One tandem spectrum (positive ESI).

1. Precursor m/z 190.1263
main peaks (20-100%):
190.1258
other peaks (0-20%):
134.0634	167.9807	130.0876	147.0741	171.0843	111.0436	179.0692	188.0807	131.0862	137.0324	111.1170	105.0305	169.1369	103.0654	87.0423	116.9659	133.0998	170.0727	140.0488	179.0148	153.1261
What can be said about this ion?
Losses from the precursor: C4H8 to 134.0634. Tentative composition C9H20NOS+. RT 236 s.

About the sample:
Source: Homo sapiens
Mass spectrometer: maXis (Bruker Daltonics maXis series)
Study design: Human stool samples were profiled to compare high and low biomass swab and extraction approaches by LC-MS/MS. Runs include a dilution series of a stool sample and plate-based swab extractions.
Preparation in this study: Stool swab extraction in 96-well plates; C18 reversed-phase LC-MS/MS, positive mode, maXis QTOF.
This injection: material: human stool
Title: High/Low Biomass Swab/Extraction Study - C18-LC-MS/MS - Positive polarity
Tags: HighBiomass, LowBiomass
